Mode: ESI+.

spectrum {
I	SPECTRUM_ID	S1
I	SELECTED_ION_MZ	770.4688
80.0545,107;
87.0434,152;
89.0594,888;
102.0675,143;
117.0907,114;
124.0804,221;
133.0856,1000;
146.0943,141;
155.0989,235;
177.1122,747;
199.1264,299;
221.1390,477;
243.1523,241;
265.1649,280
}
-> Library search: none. No formula scored well. Low-mass fragments fit 117.0907 C6H13O2+, 89.0594 C4H9O2+, 87.0434 C4H7O2+. Commonly read as 89.0594 (polyethylene glycol unit), though other structures fit. Observed at 257 s.

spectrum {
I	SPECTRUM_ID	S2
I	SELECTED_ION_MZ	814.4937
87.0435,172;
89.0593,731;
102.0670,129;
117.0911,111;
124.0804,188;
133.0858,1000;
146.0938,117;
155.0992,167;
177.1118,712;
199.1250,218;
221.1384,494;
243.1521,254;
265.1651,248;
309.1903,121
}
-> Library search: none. No formula scored well. Low-mass fragments fit 117.0911 C6H13O2+, 89.0593 C4H9O2+, 87.0435 C4H7O2+. Commonly read as 89.0593 (polyethylene glycol unit), though other structures fit. Observed at 259 s.

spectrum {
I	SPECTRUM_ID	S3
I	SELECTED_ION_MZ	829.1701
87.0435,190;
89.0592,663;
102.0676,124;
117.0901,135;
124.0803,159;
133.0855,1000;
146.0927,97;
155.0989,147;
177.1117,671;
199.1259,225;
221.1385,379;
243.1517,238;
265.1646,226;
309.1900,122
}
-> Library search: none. No formula scored well. Low-mass fragments fit 89.0592 C4H9O2+, 87.0435 C4H7O2+. Commonly read as 89.0592 (polyethylene glycol unit), though other structures fit. Observed at 260 s.

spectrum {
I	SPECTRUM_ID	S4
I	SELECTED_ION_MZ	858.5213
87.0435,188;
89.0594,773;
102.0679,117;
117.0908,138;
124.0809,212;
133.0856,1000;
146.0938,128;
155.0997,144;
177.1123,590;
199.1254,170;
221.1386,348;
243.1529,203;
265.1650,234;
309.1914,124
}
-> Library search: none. No formula scored well. Low-mass fragments fit 117.0908 C6H13O2+, 89.0594 C4H9O2+, 87.0435 C4H7O2+. Commonly read as 89.0594 (polyethylene glycol unit), though other structures fit. Observed at 261 s.

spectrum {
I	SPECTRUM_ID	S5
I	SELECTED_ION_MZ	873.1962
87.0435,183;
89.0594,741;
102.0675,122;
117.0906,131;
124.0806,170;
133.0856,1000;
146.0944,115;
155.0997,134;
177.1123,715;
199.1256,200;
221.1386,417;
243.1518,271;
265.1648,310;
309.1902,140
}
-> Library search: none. No formula scored well. Low-mass fragments fit 117.0906 C6H13O2+, 89.0594 C4H9O2+, 87.0435 C4H7O2+. Commonly read as 89.0594 (polyethylene glycol unit), though other structures fit. Observed at 262 s.

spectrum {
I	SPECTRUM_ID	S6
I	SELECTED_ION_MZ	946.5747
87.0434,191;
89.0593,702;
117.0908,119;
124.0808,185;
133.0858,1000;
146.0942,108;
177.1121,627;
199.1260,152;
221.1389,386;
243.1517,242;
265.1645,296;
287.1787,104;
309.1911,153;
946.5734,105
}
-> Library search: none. No formula scored well. Low-mass fragments fit 117.0908 C6H13O2+, 89.0593 C4H9O2+, 87.0434 C4H7O2+. Commonly read as 89.0593 (polyethylene glycol unit), though other structures fit. Observed at 264 s.

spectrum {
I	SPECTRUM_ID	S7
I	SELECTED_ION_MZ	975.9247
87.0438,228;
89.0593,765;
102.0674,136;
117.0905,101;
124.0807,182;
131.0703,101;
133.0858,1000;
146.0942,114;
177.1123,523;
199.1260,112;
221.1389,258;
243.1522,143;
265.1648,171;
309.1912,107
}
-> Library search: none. No formula scored well. Low-mass fragments fit 131.0703 C6H11O3+, 89.0593 C4H9O2+, 87.0438 C4H7O2+. Commonly read as 89.0593 (polyethylene glycol unit), though other structures fit. Observed at 265 s.

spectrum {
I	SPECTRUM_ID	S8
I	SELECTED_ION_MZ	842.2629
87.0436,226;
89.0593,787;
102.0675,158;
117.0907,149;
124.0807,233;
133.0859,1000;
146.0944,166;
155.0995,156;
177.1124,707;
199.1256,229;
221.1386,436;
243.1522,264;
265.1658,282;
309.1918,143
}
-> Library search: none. No formula scored well. Low-mass fragments fit 117.0907 C6H13O2+, 89.0593 C4H9O2+, 87.0436 C4H7O2+. Commonly read as 89.0593 (polyethylene glycol unit), though other structures fit. Observed at 270 s.

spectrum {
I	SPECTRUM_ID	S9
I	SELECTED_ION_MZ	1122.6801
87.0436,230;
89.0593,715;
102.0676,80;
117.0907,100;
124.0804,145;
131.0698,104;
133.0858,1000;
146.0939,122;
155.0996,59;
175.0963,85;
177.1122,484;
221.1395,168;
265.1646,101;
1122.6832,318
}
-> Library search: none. No formula scored well. Low-mass fragments fit 117.0907 C6H13O2+, 89.0593 C4H9O2+, 87.0436 C4H7O2+. Commonly read as 89.0593 (polyethylene glycol unit), though other structures fit. Observed at 270 s.

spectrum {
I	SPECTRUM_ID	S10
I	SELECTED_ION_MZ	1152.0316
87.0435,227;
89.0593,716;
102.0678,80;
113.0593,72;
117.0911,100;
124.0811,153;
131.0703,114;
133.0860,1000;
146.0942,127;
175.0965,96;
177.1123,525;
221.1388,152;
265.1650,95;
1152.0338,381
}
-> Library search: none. No formula scored well. Low-mass fragments fit 131.0703 C6H11O3+, 117.0911 C6H13O2+, 113.0593 C6H9O2+, 89.0593 C4H9O2+, 87.0435 C4H7O2+. Commonly read as 89.0593 (polyethylene glycol unit), though other structures fit. Observed at 271 s.

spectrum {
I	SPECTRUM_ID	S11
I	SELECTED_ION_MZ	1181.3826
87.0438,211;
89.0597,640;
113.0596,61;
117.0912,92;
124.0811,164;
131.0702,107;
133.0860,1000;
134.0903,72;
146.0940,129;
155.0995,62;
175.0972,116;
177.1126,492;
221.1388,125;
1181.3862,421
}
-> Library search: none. No formula scored well. Low-mass fragments fit 131.0702 C6H11O3+, 117.0912 C6H13O2+, 113.0596 C6H9O2+, 89.0597 C4H9O2+, 87.0438 C4H7O2+. Commonly read as 89.0597 (polyethylene glycol unit), though other structures fit. Observed at 272 s.

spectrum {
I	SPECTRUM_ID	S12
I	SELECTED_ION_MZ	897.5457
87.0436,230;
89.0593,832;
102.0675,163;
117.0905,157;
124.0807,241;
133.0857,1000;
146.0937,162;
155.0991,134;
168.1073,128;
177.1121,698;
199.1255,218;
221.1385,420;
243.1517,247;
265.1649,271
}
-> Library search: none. No formula scored well. Low-mass fragments fit 89.0593 C4H9O2+, 87.0436 C4H7O2+. Commonly read as 89.0593 (polyethylene glycol unit), though other structures fit. Observed at 273 s.

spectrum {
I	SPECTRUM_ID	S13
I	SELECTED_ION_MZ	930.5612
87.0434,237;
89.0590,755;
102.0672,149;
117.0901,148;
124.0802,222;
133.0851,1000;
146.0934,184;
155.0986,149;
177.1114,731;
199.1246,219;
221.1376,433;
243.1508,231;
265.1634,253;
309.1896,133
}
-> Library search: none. No formula scored well. Low-mass fragments fit 89.0590 C4H9O2+, 87.0434 C4H7O2+. Commonly read as 89.0590 (polyethylene glycol unit), though other structures fit. Observed at 274 s.

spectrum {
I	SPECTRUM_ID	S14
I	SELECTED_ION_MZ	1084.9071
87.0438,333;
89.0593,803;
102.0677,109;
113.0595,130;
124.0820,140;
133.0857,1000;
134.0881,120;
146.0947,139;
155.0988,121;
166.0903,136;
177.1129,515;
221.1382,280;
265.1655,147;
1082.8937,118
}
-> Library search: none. No formula scored well. Low-mass fragments fit 113.0595 C6H9O2+, 89.0593 C4H9O2+, 87.0438 C4H7O2+. Commonly read as 89.0593 (polyethylene glycol unit), though other structures fit. Observed at 280 s.

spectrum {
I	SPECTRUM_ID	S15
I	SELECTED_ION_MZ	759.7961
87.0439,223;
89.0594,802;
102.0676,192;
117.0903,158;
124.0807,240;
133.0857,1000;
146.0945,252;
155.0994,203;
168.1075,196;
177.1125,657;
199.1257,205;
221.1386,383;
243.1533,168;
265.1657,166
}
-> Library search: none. No formula scored well. Low-mass fragments fit 89.0594 C4H9O2+, 87.0439 C4H7O2+. Commonly read as 89.0594 (polyethylene glycol unit), though other structures fit. Observed at 282 s.

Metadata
Source: Homo sapiens
Instrument: maXis impact HD
Study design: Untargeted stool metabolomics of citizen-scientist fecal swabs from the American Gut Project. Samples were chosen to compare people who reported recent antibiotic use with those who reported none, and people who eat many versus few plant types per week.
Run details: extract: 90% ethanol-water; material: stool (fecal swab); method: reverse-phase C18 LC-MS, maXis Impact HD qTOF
Dataset: American Gut Phase 1 - Metabolomics
Keywords: human, stool, fecal, metabolome
